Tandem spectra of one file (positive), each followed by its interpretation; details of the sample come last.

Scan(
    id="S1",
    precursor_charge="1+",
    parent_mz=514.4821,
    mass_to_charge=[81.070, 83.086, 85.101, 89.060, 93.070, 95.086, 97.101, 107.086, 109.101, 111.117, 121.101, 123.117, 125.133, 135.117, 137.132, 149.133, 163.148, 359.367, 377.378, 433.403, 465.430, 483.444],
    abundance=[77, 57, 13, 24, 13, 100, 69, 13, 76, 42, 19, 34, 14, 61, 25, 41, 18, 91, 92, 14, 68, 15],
    assignment=["C6H9+", "C6H11+", "C6H13+", "", "C7H9+", "C7H11+", "C7H13+", "C8H11+", "C8H13+", "C8H15+", "C9H13+", "C9H15+", "C9H17+", "C10H15+", "C10H17+", "C11H17+", "C12H19+", "", "", "C29H53O2+", "C30H57O3+", ""]
)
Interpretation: Ion C31H64NO4+, likely [M+NH4]+ of C31H60O4; structure open. Eluted at 10.1 min.
Structure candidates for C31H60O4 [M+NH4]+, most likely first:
  CCCCCCCCC=CCCCCCCCCCCCCCCCC(=O)OC(COC)COC (in silico) (0.09)
  CCCCCCCCC=CCCCCCCCCCCCCCCCC(=O)OCC(COC)OC (in silico) (0.05)
  none of these (0.86)

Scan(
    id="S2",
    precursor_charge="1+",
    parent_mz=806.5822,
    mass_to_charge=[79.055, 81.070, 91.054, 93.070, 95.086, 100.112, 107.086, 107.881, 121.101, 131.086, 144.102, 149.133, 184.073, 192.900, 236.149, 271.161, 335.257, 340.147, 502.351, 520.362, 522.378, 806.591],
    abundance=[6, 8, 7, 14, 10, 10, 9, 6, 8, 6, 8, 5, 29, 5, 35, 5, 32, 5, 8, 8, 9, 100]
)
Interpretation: Small ions: 149.133 C11H17+, 144.102 C7H14NO2+, 131.086 C10H11+, 121.101 C9H13+, 107.086 C8H11+, 100.112 C6H14N+, 95.086 C7H11+, 93.070 C7H9+, 91.054 C7H7+, 81.070 C6H9+, 79.055 C6H7+. Often a marker: 91.054 (benzyl or tropylium); isomers are possible. Eluted at 10.0 min.

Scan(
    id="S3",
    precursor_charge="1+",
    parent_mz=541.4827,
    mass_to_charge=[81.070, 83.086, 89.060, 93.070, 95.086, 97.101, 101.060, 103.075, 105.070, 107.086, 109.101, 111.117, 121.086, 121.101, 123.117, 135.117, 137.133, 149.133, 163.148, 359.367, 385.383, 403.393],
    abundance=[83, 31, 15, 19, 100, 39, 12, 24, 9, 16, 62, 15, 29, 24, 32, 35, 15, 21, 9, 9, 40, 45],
    assignment=["C6H9+", "C6H11+", "", "C7H9+", "C7H11+", "C7H13+", "C5H9O2+", "C5H11O2+", "C8H9+", "C8H11+", "C8H13+", "C8H15+", "C5H13O3+", "C9H13+", "C9H15+", "C10H15+", "C10H17+", "C11H17+", "C12H19+", "", "", ""]
)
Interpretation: Tentative composition C33H65O5+. This ion alone may not settle the call. Eluted at 10.1 min.

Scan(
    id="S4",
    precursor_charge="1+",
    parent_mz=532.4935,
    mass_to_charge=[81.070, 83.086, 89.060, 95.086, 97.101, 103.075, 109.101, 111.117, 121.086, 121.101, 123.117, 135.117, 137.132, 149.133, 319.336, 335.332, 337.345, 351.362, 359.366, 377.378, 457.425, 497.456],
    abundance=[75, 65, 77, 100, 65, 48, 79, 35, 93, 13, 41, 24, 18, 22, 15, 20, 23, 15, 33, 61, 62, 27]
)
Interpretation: Neutral losses: H2O + NH3 to 497.456. Small ions: 149.133 C11H17+, 137.132 C10H17+, 135.117 C10H15+, 123.117 C9H15+, 121.101 C9H13+, 121.086 C5H13O3+, 111.117 C8H15+, 109.101 C8H13+, 103.075 C5H11O2+, 97.101 C7H13+, 95.086 C7H11+, 89.060 C4H9O2+, 83.086 C6H11+, 81.070 C6H9+. Often a marker: 89.060 (polyethylene glycol unit); isomers are possible. Candidate ion formulas, none certain: C31H66NO5+ (80% of fragment height). Eluted at 10.0 min.

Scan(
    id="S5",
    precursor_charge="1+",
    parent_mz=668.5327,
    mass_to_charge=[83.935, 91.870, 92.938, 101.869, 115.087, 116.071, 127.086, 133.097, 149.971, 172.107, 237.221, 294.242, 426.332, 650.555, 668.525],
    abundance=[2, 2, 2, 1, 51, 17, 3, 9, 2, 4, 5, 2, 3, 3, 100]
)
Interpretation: Small ions: 172.107 C7H14N3O2+, 133.097 C5H13N2O2+, 116.071 C5H10NO2+, 115.087 C5H11N2O+. Eluted at 9.9 min.

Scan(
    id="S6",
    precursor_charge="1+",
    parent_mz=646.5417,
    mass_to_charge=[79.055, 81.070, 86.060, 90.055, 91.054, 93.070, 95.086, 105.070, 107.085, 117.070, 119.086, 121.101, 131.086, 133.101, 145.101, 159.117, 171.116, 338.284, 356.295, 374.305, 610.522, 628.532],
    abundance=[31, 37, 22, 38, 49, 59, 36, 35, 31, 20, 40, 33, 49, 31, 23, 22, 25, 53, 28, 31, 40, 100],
    assignment=["C6H7+", "C6H9+", "C4H8NO+", "C3H8NO2+", "C7H7+", "C7H9+", "C7H11+", "C8H9+", "C8H11+", "C9H9+", "C9H11+", "C9H13+", "C10H11+", "C10H13+", "C11H13+", "C12H15+", "C13H15+", "C24H36N+", "C24H38NO+", "C24H40NO2+", "C40H68NO3+", "C40H70NO4+"]
)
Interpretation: Tentatively the lipid Cer 40:5;O4 (C40H71NO5, [M+H]+). Eluted at 9.9 min.

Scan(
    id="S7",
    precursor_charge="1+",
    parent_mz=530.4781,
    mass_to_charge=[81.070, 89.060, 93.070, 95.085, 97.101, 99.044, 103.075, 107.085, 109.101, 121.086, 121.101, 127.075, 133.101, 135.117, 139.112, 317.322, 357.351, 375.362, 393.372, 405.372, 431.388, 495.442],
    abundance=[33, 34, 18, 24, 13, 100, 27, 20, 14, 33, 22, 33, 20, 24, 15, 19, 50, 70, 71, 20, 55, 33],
    assignment=["C6H9+", "", "C7H9+", "C7H11+", "C7H13+", "C5H7O2+", "C5H11O2+", "C8H11+", "C8H13+", "C5H13O3+", "C9H13+", "C7H11O2+", "C10H13+", "C10H15+", "C9H15O+", "", "", "", "", "", "C29H51O2+", "C31H59O4+"]
)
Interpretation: Ion C31H64NO5+, likely [M+NH4]+ of C31H60O5; structure open. Eluted at 9.9 min.

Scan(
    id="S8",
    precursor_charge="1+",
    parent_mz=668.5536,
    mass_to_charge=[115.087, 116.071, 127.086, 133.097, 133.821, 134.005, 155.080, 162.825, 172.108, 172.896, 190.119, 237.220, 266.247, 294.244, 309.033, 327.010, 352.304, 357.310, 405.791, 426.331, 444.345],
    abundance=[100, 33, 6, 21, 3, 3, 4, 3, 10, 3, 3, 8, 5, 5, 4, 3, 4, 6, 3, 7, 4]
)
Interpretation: Small ions: 172.108 C7H14N3O2+, 133.097 C5H13N2O2+, 116.071 C5H10NO2+, 115.087 C5H11N2O+. Eluted at 9.9 min.

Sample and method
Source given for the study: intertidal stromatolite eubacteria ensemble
Instrument: Q Exactive
Preparation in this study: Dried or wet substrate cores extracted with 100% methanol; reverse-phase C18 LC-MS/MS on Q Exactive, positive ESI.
Extract: methanol (100%)
Method: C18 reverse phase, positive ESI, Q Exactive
Setting: Lower of pool
Time: day 1
Core depth: bottom
Material: stromatolite substrate core
Dataset: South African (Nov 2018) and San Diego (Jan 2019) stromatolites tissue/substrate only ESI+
